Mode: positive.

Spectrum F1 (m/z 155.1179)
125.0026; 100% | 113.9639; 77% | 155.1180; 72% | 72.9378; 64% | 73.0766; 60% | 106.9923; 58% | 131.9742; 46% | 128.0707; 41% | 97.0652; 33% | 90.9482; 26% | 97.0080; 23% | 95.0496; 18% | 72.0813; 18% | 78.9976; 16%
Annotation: Best ion formula, uncertain: C8H15N2O+. Some main peaks are unassigned, so the spectrum may be mixed. RT = 1.2 min

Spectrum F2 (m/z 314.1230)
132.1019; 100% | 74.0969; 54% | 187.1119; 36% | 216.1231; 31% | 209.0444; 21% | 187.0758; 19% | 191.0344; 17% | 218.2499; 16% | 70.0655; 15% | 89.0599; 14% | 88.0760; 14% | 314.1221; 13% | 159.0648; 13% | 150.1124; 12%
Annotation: Best ion formula, uncertain: C14H20NO7+. The call may need more than this one scan. Confidence 0.68. RT = 1.3 min.
Assigned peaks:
m/z 314.1221 precursor
m/z 216.1231 C10H18NO4+ (C4H2O3 lost)
m/z 209.0444 C10H9O5+ (C4H11NO2 lost)
m/z 187.1119 C13H15O+ (CH5NO6 lost)
m/z 187.0758 C12H11O2+ (C2H9NO5 lost)
m/z 159.0648 C7H11O4+ (C7H9NO3 lost)
m/z 150.1124 C6H16NO3+ (C8H4O4 lost)
m/z 89.0599 C4H9O2+

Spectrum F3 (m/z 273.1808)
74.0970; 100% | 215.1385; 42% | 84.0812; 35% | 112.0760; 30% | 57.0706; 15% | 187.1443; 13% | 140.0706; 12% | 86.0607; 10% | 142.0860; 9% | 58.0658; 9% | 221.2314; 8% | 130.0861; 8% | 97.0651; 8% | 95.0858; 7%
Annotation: Low-mass fragments fit 142.0860 C7H12NO2+, 140.0706 C7H10NO2+, 130.0861 C6H12NO2+, 112.0760 C6H10NO+, 97.0651 C6H9O+, 95.0858 C7H11+, 84.0812 C5H10N+. Possible markers: 84.0812 (lysine or pipecolate immonium). RT = 1.2 min

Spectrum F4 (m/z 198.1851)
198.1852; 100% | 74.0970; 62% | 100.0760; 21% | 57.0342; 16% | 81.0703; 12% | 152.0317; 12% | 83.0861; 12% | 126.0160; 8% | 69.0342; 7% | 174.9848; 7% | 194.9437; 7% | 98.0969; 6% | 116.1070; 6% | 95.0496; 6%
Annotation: Ion C12H24NO+, likely [M+H]+ of C12H23NO; structure open. Confidence 0.84. RT = 1.3 min.
Assigned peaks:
m/z 198.1852 precursor
m/z 116.1070 C6H14NO+ (C6H10 lost)
m/z 100.0760 C5H10NO+ (C7H14 lost)
m/z 98.0969 C6H12N+ (C6H12O lost)
m/z 95.0496 C6H7O+ (C6H17N lost)
m/z 83.0861 C6H11+ (C6H13NO lost)
m/z 81.0703 C6H9+ (C6H15NO lost)
m/z 74.0970 C4H12N+ (C8H12O lost)
m/z 69.0342 C4H5O+ (C8H19N lost)
m/z 57.0342 C3H5O+ (C9H19N lost)

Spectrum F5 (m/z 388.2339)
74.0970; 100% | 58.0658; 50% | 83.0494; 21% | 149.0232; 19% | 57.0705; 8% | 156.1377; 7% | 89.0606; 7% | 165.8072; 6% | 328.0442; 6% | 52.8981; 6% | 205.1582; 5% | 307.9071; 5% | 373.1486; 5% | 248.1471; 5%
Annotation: Best ion formula, uncertain: C19H34NO7+. A better scan would help confirm this. Confidence 0.79. RT = 1.3 min.
Assigned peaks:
m/z 205.1582 C14H21O+ (C5H13NO6 lost)
m/z 156.1377 C9H18NO+
m/z 149.0232 C8H5O3+
m/z 89.0606 C4H9O2+
m/z 83.0494 C5H7O+
m/z 74.0970 C4H12N+
m/z 58.0658 C3H8N+
m/z 57.0705 C4H9+

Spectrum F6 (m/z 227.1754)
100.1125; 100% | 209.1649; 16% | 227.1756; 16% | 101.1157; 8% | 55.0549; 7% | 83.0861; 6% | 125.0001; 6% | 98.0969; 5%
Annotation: Composition C12H23N2O2+; not identified further. A better scan would help confirm this. Confidence 0.91. RT = 1.1 min.
Assigned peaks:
m/z 227.1756 precursor
m/z 209.1649 C12H21N2O+ (H2O lost)
m/z 100.1125 C6H14N+ (C6H9NO2 lost)
m/z 98.0969 C6H12N+ (C6H11NO2 lost)
m/z 83.0861 C6H11+ (C6H12N2O2 lost)
m/z 55.0549 C4H7+ (C8H16N2O2 lost)

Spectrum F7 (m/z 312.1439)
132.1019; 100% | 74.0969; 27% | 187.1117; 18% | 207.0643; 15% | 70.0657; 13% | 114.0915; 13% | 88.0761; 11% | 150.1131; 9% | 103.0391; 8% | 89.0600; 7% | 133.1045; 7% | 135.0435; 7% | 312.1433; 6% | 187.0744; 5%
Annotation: Ion C15H22NO6+, likely [M+H]+ of C15H21NO6; structure open. Confidence 0.82. RT = 1.4 min.
Assigned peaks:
m/z 312.1433 precursor
m/z 187.1117 C13H15O+ (C2H7NO5 lost)
m/z 150.1131 C6H16NO3+ (C9H6O3 lost)
m/z 135.0435 C8H7O2+ (C7H15NO4 lost)
m/z 132.1019 C6H14NO2+ (C9H8O4 lost)
m/z 114.0915 C6H12NO+ (C9H10O5 lost)
m/z 103.0391 C4H7O3+
m/z 89.0600 C4H9O2+
m/z 88.0761 C4H10NO+
m/z 74.0969 C4H12N+
m/z 70.0657 C4H8N+
Structure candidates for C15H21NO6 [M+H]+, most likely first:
O=C(C=Cc1ccc(O)c(O)c1)OCCN(CCO)CCO (in silico), p=19%
CC(=O)Oc1ccccc1C(=O)OCCN(CCO)CCO (in silico), p=3%
not listed, p=78%

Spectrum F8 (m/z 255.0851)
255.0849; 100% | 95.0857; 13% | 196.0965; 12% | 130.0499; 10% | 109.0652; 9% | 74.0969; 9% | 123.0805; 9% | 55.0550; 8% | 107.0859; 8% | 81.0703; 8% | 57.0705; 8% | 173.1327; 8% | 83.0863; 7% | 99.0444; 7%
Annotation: Ion C11H12N4NaO2+, likely [M+Na]+ of C11H12N4O2; structure open. Another ion of the same compound would help confirm this. Confidence 0.87. RT = 1.3 min.
Assigned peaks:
m/z 255.0849 precursor
m/z 130.0499 C6H7N2Na+•
m/z 123.0805 C8H11O+ (C3HN4NaO lost)
m/z 109.0652 C7H9O+ (C4H3N4NaO lost)
m/z 107.0859 C8H11+ (C3HN4NaO2 lost)
m/z 99.0444 C5H7O2+ (C6H5N4Na lost)
m/z 95.0857 C7H11+ (C4HN4NaO2 lost)
m/z 81.0703 C6H9+ (C5H3N4NaO2 lost)
m/z 57.0705 C4H9+ (C7H3N4NaO2 lost)
m/z 55.0550 C4H7+

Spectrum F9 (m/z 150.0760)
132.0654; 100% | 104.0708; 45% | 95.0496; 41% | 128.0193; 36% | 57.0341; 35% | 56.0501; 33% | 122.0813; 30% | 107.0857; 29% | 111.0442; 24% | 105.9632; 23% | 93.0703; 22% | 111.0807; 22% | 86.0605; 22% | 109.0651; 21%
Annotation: Ion C5H12NO4+, likely [M+H]+ of C5H11NO4; structure open. Some main peaks are unassigned, so the spectrum may be mixed. RT = 1.4 min

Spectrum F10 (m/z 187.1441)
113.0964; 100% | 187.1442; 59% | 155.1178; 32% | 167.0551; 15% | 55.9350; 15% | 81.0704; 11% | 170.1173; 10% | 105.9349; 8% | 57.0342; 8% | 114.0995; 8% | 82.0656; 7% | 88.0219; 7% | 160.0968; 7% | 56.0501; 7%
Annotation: Ion C9H19N2O2+, likely [M+H]+ of C9H18N2O2; structure open. Confidence 0.82. RT = 1.2 min.
Assigned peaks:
m/z 187.1442 precursor
m/z 170.1173 C9H16NO2+ (NH3 lost)
m/z 155.1178 C8H15N2O+ (CH4O lost)
m/z 113.0964 C7H13O+ (C2H6N2O lost)
m/z 82.0656 C5H8N+ (C4H11NO2 lost)
m/z 81.0704 C6H9+ (C3H10N2O2 lost)
m/z 57.0342 C3H5O+ (C6H14N2O lost)
m/z 56.0501 C3H6N+ (C6H13NO2 lost)

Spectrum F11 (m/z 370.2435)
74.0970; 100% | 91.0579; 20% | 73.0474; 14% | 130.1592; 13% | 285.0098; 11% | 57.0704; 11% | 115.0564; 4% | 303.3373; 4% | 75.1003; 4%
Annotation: Low-mass fragments fit 130.1592 C8H20N+, 57.0704 C4H9+. RT = 1.2 min

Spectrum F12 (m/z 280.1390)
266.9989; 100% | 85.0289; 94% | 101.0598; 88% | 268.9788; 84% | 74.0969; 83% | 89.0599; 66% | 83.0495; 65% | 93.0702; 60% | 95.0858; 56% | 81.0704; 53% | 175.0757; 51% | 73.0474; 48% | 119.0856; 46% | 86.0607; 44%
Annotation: Low-mass fragments fit 101.0598 C5H9O2+, 89.0599 C4H9O2+, 85.0289 C4H5O2+, 83.0495 C5H7O+, 74.0969 C4H12N+. Possible markers: 89.0599 (polyethylene glycol unit). RT = 1.2 min

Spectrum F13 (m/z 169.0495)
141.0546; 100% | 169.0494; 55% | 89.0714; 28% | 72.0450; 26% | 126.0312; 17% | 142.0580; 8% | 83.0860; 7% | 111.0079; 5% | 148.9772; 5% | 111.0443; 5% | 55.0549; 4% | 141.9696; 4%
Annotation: Ion C8H9O4+, likely [M+H]+ of C8H8O4; structure open. Confidence 0.84. RT = 1.3 min.
Assigned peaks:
m/z 169.0494 precursor
m/z 141.0546 C7H9O3+ (CO lost)
m/z 126.0312 C6H6O3+•
m/z 111.0443 C6H7O2+ (C2H2O2 lost)
m/z 111.0079 C5H3O3+ (C3H6O lost)
m/z 55.0549 C4H7+ (C4H2O4 lost)
Structure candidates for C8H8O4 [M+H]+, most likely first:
3-methoxy-6-methylcyclohex-5-ene-1,2,4-trione, COC1C(=O)C=C(C)C(=O)C1=O, p=7%
3-hydroxy-4-methoxy-6-oxocyclohexa-2,4-diene-1-carbaldehyde, COC1=CC(=O)C(C=O)C=C1O, p=4%
3-methoxy-5-methylcyclohex-5-ene-1,2,4-trione, COC1C(=O)C(=O)C=C(C)C1=O, p=4%
not listed, p=85%

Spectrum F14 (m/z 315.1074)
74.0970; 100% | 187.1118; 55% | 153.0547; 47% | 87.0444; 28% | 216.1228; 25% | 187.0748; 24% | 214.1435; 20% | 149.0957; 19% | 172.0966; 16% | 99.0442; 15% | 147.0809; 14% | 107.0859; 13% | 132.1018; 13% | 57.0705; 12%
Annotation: Losses from the precursor: C6H10O5 to 153.0547. Low-mass fragments fit 172.0966 C8H14NO3+, 153.0547 C8H9O3+, 132.1018 C6H14NO2+, 107.0859 C8H11+, 99.0442 C5H7O2+, 87.0444 C4H7O2+, 74.0970 C4H12N+. RT = 1.2 min

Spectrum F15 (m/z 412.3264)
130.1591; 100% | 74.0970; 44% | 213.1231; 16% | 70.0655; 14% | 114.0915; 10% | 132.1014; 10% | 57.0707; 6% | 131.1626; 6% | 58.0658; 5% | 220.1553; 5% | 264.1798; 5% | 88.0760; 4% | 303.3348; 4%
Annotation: Low-mass fragments fit 130.1591 C8H20N+, 114.0915 C6H12NO+, 70.0655 C4H8N+. RT = 1.3 min

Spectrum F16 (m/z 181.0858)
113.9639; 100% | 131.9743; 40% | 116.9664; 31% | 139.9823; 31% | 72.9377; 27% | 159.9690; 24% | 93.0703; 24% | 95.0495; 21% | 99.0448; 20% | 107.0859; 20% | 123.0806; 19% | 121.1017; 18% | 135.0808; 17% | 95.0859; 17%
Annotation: Best ion formula, uncertain: C10H13O3+. Some main peaks are unassigned, so the spectrum may be mixed. RT = 1.3 min

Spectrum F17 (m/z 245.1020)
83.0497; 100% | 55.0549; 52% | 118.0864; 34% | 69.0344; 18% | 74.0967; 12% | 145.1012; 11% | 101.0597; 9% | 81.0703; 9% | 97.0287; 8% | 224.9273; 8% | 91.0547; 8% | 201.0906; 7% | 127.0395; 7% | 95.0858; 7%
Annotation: Best ion formula, uncertain: C11H17O6+. Confidence 0.61. RT = 1.2 min.
Assigned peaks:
m/z 127.0395 C6H7O3+ (C5H10O3 lost)
m/z 101.0597 C5H9O2+ (C6H8O4 lost)
m/z 97.0287 C5H5O2+ (C6H12O4 lost)
m/z 95.0858 C7H11+ (C4H6O6 lost)
m/z 91.0547 C7H7+ (C4H10O6 lost)
m/z 83.0497 C5H7O+ (C6H10O5 lost)
m/z 81.0703 C6H9+ (C5H8O6 lost)
m/z 69.0344 C4H5O+ (C7H12O5 lost)
m/z 55.0549 C4H7+ (C7H10O6 lost)

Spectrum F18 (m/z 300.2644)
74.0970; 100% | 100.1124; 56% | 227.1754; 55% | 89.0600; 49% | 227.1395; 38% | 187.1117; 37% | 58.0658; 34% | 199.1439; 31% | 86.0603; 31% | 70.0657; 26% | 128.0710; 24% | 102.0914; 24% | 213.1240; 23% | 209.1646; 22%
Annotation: Low-mass fragments fit 128.0710 C6H10NO2+, 102.0914 C5H12NO+, 100.1124 C6H14N+, 89.0600 C4H9O2+, 86.0603 C4H8NO+, 70.0657 C4H8N+. Possible markers: 89.0600 (polyethylene glycol unit), 70.0657 (proline immonium). RT = 1.2 min

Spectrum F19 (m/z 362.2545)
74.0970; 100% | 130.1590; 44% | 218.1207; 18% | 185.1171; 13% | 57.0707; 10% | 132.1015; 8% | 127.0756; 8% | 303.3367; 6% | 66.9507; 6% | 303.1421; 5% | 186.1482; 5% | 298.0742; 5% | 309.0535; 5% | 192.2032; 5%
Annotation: Low-mass fragments fit 130.1590 C8H20N+, 127.0756 C7H11O2+. RT = 1.3 min

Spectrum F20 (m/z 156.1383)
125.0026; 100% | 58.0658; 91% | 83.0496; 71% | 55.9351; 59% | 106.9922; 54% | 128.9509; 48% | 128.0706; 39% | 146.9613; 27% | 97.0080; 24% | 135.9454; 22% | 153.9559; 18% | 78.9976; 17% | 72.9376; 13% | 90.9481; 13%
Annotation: Best ion formula, uncertain: C9H18NO+. Some main peaks are unassigned, so the spectrum may be mixed. RT = 1.3 min

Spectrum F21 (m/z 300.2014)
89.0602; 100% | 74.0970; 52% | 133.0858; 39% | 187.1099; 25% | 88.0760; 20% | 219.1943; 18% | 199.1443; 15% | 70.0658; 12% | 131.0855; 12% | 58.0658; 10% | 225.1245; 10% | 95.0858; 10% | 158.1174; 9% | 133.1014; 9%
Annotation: Composition C12H30NO7+; not identified further. Class: Organooxygen compounds. A better scan would help confirm this. Confidence 0.97. RT = 1.3 min.
Assigned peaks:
m/z 158.1174 C8H16NO2+ (C4H14O5 lost)
m/z 95.0858 C7H11+
m/z 89.0602 C4H9O2+

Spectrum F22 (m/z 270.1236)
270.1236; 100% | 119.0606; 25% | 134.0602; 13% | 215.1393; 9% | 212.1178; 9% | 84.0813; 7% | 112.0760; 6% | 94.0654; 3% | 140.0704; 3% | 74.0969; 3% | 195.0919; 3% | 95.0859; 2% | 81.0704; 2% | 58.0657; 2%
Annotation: Losses from the precursor: C2H5NO2 to 195.0919. Low-mass fragments fit 140.0704 C7H10NO2+, 119.0606 C7H7N2+, 95.0859 C7H11+, 94.0654 C6H8N+, 84.0813 C5H10N+, 81.0704 C6H9+, 74.0969 C4H12N+. Possible markers: 84.0813 (lysine or pipecolate immonium). RT = 1.2 min

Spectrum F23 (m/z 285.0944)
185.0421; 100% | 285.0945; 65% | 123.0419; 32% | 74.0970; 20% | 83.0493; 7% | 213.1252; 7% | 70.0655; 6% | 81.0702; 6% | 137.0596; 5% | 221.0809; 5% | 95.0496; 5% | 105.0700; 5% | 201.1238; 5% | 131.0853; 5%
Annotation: Losses from the precursor: C6H10O5 to 123.0419. Low-mass fragments fit 105.0700 C8H9+, 95.0496 C6H7O+, 83.0493 C5H7O+, 81.0702 C6H9+, 74.0970 C4H12N+, 70.0655 C4H8N+. RT = 1.2 min

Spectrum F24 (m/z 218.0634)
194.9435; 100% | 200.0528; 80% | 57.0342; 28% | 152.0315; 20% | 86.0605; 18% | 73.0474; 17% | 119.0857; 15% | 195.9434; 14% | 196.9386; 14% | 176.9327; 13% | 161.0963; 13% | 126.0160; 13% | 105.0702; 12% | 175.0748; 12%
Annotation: Composition C6H13NNaO6+; not identified further. Another ion of the same compound would help confirm this. Some main peaks are unassigned, so the spectrum may be mixed. RT = 1.4 min

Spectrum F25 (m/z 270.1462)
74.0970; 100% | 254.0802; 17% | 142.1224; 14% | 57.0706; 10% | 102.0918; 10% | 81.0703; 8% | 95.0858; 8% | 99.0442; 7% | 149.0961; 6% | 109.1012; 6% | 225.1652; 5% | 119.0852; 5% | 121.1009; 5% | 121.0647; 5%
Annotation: Low-mass fragments fit 149.0961 C10H13O+, 142.1224 C8H16NO+, 119.0852 C9H11+, 109.1012 C8H13+, 102.0918 C5H12NO+, 99.0442 C5H7O2+, 95.0858 C7H11+, 81.0703 C6H9+. RT = 1.4 min

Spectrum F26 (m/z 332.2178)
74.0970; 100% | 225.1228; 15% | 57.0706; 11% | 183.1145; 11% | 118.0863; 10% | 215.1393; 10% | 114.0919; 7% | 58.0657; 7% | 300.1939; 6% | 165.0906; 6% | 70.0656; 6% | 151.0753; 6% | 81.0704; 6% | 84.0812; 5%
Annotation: Best ion formula, uncertain: C15H30N3O5+. Confidence 0.54. RT = 1.2 min.
Assigned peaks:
m/z 215.1393 C10H19N2O3+ (C5H11NO2 lost)
m/z 165.0906 C10H13O2+ (C5H17N3O3 lost)
m/z 151.0753 C9H11O2+ (C6H19N3O3 lost)
m/z 118.0863 C5H12NO2+
m/z 114.0919 C6H12NO+
m/z 84.0812 C5H10N+
m/z 81.0704 C6H9+
m/z 74.0970 C4H12N+
m/z 70.0656 C4H8N+
m/z 58.0657 C3H8N+
m/z 57.0706 C4H9+

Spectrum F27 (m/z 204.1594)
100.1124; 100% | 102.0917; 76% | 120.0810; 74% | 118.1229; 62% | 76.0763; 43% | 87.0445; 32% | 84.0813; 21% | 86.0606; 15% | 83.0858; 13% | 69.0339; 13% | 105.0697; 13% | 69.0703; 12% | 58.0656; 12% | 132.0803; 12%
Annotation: Ion C10H22NO3+, likely [M+H]+ of C10H21NO3; structure open. Confidence 0.84. RT = 1.3 min.
Assigned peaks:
m/z 120.0810 C8H10N+ (C2H12O3 lost)
m/z 118.1229 C6H16NO+ (C4H6O2 lost)
m/z 105.0697 C8H9+ (C2H13NO3 lost)
m/z 102.0917 C5H12NO+ (C5H10O2 lost)
m/z 100.1124 C6H14N+ (C4H8O3 lost)
m/z 87.0445 C4H7O2+ (C6H15NO lost)
m/z 86.0606 C4H8NO+ (C6H14O2 lost)
m/z 84.0813 C5H10N+ (C5H12O3 lost)
m/z 83.0858 C6H11+ (C4H11NO3 lost)
m/z 76.0763 C3H10NO+ (C7H12O2 lost)
m/z 69.0703 C5H9+ (C5H13NO3 lost)
m/z 69.0339 C4H5O+ (C6H17NO2 lost)
m/z 58.0656 C3H8N+ (C7H14O3 lost)
Structure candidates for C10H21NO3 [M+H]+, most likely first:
4-hydroxy-N-(6-hydroxyhexyl)butanamide, O=C(CCCO)NCCCCCCO, p=15%
not listed, p=85%

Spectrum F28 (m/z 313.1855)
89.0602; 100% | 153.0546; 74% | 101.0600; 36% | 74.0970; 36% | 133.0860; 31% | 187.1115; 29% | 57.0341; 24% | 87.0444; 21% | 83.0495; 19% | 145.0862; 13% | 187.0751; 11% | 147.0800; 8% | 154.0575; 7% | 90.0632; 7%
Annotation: Best ion formula, uncertain: C13H29O8+. Confidence 0.74. RT = 1.1 min.
Assigned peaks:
m/z 153.0546 C8H9O3+ (C5H20O5 lost)
m/z 147.0800 C10H11O+ (C3H18O7 lost)
m/z 101.0600 C5H9O2+
m/z 89.0602 C4H9O2+
m/z 87.0444 C4H7O2+
m/z 83.0495 C5H7O+
m/z 57.0341 C3H5O+
Structure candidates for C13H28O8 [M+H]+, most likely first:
CC(OCCO)C(OCCO)C(COCCO)OCCO, p=10%
OCCOCCOCCOCOCCOCCOCCO, p=8%
OCCOCCOCC(CO)(COCCO)COCCO, p=7%
pentaerythritol ethoxylate (3/4 EO/OH), OCCOCC(COCCO)(COCCO)COCCO, p=4%
OCCOCCOCC(COCCOCCO)OCCO, p=3%
not listed, p=68%

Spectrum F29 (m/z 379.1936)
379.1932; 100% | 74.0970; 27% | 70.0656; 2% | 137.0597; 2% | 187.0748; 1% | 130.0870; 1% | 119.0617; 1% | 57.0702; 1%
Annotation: Composition C15H32NaO9+; not identified further. Another ion of the same compound would help confirm this. RT = 1.4 min

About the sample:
Source given for the study: environmental samples
Instrument: Q Exactive HF
Study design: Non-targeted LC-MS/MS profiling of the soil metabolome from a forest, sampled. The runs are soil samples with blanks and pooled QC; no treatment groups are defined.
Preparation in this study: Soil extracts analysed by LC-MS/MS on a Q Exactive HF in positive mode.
Setting: forest
Method: positive mode LC-MS/MS, Q Exactive HF
Material: forest soil
Dataset: Tuebingen Forest Soil Meta-Metabolome
MassIVE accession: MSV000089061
